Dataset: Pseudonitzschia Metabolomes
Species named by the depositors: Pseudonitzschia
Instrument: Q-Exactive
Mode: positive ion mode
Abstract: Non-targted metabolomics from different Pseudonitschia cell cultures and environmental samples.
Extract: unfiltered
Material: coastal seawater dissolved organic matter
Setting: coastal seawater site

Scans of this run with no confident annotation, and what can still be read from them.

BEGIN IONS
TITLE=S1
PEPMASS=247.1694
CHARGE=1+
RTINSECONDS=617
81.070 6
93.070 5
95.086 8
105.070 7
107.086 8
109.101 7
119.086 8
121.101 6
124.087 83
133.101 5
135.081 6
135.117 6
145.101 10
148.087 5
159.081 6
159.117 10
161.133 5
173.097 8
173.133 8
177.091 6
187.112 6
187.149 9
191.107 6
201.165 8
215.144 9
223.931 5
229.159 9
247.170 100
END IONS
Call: Possibly a dimer of the ion at 124.087. By mass alone: 173.133 C13H17+, 161.133 C12H17+, 159.117 C12H15+, 145.101 C11H13+, 135.117 C10H15+, 133.101 C10H13+, 121.101 C9H13+, 119.086 C9H11+, 109.101 C8H13+, 107.086 C8H11+, 105.070 C8H9+, 95.086 C7H11+, 93.070 C7H9+, 81.070 C6H9+. No confident formula. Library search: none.

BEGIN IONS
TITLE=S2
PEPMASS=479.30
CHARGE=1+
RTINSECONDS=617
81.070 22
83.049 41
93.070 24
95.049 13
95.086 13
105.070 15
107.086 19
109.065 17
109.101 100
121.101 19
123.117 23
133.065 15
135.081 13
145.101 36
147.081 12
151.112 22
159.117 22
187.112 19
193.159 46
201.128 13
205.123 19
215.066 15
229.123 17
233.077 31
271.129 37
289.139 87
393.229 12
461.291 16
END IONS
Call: By mass alone: 159.117 C12H15+, 145.101 C11H13+, 123.117 C9H15+, 121.101 C9H13+, 109.101 C8H13+, 107.086 C8H11+, 105.070 C8H9+, 95.086 C7H11+, 93.070 C7H9+, 83.049 C5H7O+, 81.070 C6H9+. No confident formula. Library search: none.

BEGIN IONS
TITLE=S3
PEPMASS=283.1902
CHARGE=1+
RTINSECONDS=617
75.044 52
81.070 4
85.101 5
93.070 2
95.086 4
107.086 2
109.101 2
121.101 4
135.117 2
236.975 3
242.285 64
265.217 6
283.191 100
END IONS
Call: By mass alone: 121.101 C9H13+, 95.086 C7H11+, 85.101 C6H13+, 81.070 C6H9+, 75.044 C3H7O2+. No confident formula. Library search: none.

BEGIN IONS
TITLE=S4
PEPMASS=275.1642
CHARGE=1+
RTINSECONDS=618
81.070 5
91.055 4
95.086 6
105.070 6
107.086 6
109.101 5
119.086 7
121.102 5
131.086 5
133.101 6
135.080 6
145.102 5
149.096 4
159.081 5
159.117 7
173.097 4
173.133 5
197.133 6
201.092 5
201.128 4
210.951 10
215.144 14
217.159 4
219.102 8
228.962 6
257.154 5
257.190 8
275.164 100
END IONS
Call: By mass alone: 173.133 C13H17+, 159.117 C12H15+, 145.102 C11H13+, 133.101 C10H13+, 131.086 C10H11+, 121.102 C9H13+, 119.086 C9H11+, 109.101 C8H13+, 107.086 C8H11+, 105.070 C8H9+, 95.086 C7H11+, 91.055 C7H7+, 81.070 C6H9+. No confident formula. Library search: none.

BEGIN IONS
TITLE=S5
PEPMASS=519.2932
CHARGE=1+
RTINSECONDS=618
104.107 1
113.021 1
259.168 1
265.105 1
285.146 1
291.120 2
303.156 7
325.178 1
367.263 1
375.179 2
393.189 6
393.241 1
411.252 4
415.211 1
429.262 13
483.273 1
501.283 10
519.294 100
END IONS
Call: No confident formula. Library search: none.

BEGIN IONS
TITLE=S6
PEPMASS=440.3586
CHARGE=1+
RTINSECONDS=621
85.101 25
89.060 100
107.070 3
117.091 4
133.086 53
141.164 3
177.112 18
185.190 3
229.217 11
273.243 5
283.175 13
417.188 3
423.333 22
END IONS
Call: By mass alone: 89.060 C4H9O2+, 85.101 C6H13+. No confident formula. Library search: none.

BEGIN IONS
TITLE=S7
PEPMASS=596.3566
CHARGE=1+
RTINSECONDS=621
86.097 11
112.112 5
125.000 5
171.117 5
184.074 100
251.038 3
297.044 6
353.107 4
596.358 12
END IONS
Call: By mass alone: 112.112 C7H14N+, 86.097 C5H12N+. No confident formula. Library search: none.

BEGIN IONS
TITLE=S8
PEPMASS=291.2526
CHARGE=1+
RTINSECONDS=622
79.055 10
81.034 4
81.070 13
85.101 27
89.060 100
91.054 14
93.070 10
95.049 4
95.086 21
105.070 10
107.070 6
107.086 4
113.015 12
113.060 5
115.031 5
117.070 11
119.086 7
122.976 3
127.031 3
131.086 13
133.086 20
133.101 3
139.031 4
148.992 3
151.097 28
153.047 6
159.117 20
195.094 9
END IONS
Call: By mass alone: 107.070 C4H11O3+, 91.054 C7H7+, 89.060 C4H9O2+, 85.101 C6H13+, 81.070 C6H9+, 79.055 C6H7+. No confident formula. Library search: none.

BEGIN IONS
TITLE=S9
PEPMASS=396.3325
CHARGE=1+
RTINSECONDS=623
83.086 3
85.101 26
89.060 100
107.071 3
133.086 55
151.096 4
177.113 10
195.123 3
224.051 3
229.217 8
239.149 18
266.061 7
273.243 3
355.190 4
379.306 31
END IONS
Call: By mass alone: 89.060 C4H9O2+, 85.101 C6H13+. No confident formula. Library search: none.

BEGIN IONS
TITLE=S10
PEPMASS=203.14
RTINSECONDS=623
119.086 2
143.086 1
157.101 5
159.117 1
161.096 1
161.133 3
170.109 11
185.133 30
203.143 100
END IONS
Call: By mass alone: 161.133 C12H17+, 157.101 C12H13+. No confident formula. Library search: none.

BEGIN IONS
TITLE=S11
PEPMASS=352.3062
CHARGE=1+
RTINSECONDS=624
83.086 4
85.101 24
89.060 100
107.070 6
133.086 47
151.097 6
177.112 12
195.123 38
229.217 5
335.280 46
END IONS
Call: By mass alone: 107.070 C4H11O3+, 89.060 C4H9O2+, 85.101 C6H13+. No confident formula. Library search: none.

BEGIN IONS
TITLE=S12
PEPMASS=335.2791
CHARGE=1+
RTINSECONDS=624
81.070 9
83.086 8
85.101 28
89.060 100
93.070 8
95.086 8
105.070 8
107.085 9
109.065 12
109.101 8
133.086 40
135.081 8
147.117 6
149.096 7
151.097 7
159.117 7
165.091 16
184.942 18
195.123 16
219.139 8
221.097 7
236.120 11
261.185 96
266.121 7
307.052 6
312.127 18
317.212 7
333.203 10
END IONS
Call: By mass alone: 147.117 C11H15+, 109.101 C8H13+, 107.085 C8H11+, 105.070 C8H9+, 95.086 C7H11+, 93.070 C7H9+, 89.060 C4H9O2+, 85.101 C6H13+, 83.086 C6H11+, 81.070 C6H9+. No confident formula. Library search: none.

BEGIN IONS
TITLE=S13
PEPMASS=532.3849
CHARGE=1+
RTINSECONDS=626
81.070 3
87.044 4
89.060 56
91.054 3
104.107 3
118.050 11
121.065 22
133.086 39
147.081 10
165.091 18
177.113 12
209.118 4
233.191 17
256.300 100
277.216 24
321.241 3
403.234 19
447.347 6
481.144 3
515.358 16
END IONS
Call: By mass alone: 121.065 C8H9O+, 118.050 C4H8NO3+, 89.060 C4H9O2+. No confident formula. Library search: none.

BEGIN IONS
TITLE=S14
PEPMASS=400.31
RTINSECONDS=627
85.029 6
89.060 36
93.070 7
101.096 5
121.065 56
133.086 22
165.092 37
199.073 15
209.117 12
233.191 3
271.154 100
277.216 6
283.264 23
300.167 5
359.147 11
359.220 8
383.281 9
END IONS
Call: By mass alone: 93.070 C7H9+, 89.060 C4H9O2+, 85.029 C4H5O2+. No confident formula. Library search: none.

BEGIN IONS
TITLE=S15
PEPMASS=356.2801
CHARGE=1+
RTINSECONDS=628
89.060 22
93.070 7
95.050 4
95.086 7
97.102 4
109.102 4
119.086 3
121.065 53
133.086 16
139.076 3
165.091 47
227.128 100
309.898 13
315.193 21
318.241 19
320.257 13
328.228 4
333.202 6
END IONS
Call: By mass alone: 95.086 C7H11+, 93.070 C7H9+, 89.060 C4H9O2+. No confident formula. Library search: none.
